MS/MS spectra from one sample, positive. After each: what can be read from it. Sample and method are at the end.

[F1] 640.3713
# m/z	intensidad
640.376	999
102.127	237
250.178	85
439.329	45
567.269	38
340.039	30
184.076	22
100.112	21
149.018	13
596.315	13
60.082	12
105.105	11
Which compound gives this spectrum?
By mass alone: 102.127 C6H16N+, 100.112 C6H14N+. Formula candidates: C33H54NO11+ (score 0.09, explains 84%). Elutes at 2.9 min.

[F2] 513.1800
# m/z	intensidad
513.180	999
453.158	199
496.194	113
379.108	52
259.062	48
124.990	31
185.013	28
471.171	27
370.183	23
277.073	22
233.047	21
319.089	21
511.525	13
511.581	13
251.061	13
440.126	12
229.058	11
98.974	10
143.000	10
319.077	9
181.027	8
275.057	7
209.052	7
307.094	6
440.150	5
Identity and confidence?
Precursor loses C2H2O to 471.171, C2H4O2 to 453.158. Elutes at 0.7 min.

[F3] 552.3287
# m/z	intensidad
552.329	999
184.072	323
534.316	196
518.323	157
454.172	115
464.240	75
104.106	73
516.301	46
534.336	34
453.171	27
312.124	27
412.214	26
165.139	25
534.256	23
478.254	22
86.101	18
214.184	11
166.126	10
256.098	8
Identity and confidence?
By mass alone: 165.139 C10H17N2+, 104.106 C5H14NO+. Often a marker: 104.106 (choline); isomers are possible. Elutes at 0.6 min.

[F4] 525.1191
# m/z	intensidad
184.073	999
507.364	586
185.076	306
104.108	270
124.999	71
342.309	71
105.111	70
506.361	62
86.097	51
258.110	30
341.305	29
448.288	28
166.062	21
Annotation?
By mass alone: 104.108 C5H14NO+, 86.097 C5H12N+. Often a marker: 104.108 (choline); isomers are possible. Elutes at 2.5 min.

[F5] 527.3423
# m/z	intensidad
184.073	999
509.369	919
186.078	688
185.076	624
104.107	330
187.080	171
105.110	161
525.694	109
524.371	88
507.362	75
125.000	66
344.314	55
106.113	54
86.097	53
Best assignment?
By mass alone: 104.107 C5H14NO+, 86.097 C5H12N+. Often a marker: 104.107 (choline); isomers are possible. Elutes at 2.4 min.

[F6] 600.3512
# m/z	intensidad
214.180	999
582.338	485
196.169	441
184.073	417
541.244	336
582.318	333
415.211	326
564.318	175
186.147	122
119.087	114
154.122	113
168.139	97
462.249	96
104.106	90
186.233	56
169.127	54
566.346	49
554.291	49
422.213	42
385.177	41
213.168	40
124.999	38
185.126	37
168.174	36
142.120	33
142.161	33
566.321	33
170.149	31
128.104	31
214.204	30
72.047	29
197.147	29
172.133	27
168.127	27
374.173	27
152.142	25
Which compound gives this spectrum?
By mass alone: 119.087 C9H11+, 104.106 C5H14NO+. Elutes at 0.6 min.

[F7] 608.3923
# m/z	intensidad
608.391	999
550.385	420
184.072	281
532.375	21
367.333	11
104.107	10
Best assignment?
A weak lead: PC 22:1;O, C30H58NO9P, [M+H]+. Estimated probability 0.61. Elutes at 2.5 min.
Assigned peaks: 608.391 C30H59NO9P+ precursor; 550.385 C28H57NO7P+ loss of C2H2O2; 532.375 C28H55NO6P+ loss of C2H4O3; 184.072 C5H15NO4P+

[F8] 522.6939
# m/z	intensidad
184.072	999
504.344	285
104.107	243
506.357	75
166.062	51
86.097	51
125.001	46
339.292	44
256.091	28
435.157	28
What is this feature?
By mass alone: 104.107 C5H14NO+, 86.097 C5H12N+. Often a marker: 104.107 (choline); isomers are possible. Elutes at 2.4 min.

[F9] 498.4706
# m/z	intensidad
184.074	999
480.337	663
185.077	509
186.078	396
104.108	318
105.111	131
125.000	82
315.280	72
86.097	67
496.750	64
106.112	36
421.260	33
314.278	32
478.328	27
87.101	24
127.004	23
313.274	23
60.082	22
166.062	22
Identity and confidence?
By mass alone: 104.108 C5H14NO+, 86.097 C5H12N+. Often a marker: 104.108 (choline); isomers are possible. Elutes at 1.6 min.

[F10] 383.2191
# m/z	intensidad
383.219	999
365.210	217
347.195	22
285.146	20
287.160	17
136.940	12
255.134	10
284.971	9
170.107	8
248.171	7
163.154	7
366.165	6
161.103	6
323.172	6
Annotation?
Best ion formula, uncertain: C22H32NaO4+. Estimated probability 0.56. Elutes at 0.5 min.
Assigned peaks: 383.219 C22H32NaO4+ precursor; 365.210 C22H30NaO3+ loss of H2O; 287.160 C16H24NaO3+ loss of C6H8O; 285.146 C16H22NaO3+ loss of C6H10O

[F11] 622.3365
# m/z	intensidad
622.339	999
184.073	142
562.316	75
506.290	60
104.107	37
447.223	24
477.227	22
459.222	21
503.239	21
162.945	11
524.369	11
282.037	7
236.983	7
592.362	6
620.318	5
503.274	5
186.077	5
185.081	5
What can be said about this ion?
Precursor loses C2H4O2 to 562.316. By mass alone: 104.107 C5H14NO+. Often a marker: 104.107 (choline); isomers are possible. Elutes at 2.2 min.

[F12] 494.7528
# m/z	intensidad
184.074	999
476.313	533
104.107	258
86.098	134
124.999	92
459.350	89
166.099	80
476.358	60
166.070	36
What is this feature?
By mass alone: 104.107 C5H14NO+, 86.098 C5H12N+. Often a marker: 104.107 (choline); isomers are possible. Elutes at 1.5 min.

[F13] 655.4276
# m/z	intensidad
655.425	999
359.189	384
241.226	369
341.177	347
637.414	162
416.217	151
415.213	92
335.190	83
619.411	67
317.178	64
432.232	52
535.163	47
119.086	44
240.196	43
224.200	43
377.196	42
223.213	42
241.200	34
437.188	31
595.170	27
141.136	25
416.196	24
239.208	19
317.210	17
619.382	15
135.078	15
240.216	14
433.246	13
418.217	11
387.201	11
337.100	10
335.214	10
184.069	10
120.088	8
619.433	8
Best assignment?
Precursor loses 2 H2O to 619.411. By mass alone: 119.086 C9H11+. Elutes at 0.7 min.

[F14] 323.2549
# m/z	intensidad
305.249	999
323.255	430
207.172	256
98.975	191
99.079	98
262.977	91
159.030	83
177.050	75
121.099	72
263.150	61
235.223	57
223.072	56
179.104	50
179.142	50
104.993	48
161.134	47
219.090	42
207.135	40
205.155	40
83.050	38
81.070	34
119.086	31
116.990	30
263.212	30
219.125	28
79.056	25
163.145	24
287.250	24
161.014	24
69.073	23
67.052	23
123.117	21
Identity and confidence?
Best ion formula, uncertain: C18H36NaO3+. Elutes at 1.1 min.

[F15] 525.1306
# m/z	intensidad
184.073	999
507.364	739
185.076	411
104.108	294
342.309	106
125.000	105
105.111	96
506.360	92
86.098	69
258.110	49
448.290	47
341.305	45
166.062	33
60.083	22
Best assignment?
By mass alone: 104.108 C5H14NO+, 86.098 C5H12N+. Often a marker: 104.108 (choline); isomers are possible. Elutes at 2.3 min.

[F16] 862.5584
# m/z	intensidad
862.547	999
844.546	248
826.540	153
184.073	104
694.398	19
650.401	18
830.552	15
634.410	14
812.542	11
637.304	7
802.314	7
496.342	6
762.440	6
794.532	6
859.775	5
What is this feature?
Precursor loses H2O to 844.546, 2 H2O to 826.540. Elutes at 2.8 min.

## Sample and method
Species: Rattus norvegicus
Study design: Plasma metabolomics of high and low capacity running rats fed ad libitum or calorie restricted (40%) for one year. Animals were sampled fed or fasted. The aim is to link caloric restriction effects to intrinsic oxidative capacity.
Feeding state: Fast
Time: 52 weeks of diet
Method: reversed phase LC-QTOF
Treatment: ad libitum feeding
Material: plasma
Genotype: low capacity runner
Data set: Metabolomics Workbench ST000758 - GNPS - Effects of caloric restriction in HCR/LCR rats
